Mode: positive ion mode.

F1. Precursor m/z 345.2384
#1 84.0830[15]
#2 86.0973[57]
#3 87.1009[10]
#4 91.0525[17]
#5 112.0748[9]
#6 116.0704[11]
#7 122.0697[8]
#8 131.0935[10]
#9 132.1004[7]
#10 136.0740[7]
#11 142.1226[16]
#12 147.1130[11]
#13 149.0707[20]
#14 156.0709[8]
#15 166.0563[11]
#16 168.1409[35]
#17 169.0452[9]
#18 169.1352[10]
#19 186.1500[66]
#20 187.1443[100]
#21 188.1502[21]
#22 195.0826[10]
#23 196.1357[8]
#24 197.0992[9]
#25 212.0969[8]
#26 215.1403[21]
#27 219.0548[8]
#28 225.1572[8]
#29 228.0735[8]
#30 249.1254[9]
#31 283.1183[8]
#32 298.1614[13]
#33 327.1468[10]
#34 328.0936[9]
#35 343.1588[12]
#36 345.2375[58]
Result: Small ions: 142.1226 C8H16NO+, 116.0704 C5H10NO2+, 86.0973 C5H12N+. Often a marker: 86.0973 (leucine or isoleucine immonium); isomers are possible. RT = 147 s

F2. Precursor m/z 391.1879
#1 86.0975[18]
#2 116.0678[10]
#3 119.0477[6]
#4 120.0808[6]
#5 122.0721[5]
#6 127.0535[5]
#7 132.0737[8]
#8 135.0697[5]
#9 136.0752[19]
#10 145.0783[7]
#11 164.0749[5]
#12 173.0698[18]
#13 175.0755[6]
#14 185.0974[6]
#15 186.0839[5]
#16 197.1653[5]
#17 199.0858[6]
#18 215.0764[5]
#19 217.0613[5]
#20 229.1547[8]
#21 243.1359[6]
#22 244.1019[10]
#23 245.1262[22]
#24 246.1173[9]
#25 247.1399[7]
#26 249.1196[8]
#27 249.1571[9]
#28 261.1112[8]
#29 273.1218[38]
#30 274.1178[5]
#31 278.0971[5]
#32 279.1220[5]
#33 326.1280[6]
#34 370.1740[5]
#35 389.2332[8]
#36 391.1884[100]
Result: Small ions: 127.0535 C10H7+, 120.0808 C8H10N+. Often a marker: 120.0808 (phenylalanine immonium); isomers are possible. RT = 147 s

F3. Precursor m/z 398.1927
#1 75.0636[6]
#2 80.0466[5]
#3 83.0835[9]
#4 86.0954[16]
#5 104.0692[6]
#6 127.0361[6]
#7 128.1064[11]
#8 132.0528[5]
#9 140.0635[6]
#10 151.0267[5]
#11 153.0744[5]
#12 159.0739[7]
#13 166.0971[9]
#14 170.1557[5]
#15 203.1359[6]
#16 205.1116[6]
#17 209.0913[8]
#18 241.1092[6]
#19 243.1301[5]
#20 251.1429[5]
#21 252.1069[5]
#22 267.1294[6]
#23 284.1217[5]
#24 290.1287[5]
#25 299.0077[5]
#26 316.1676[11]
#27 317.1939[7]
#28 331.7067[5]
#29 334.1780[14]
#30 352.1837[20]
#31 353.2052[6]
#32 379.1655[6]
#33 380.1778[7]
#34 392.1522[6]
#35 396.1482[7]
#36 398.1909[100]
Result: Mass differences fit CH2O2 + H2O to 334.1780. Small ions: 104.0692 C4H10NO2+, 86.0954 C5H12N+. Often a marker: 86.0954 (leucine or isoleucine immonium); isomers are possible. RT = 136 s

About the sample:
Species: Homo sapiens
MS platform: maXis
Clinical group: healthy
Method: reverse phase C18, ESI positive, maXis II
Material: feces
Extract: methanol-water (1:1)
Project: twin study
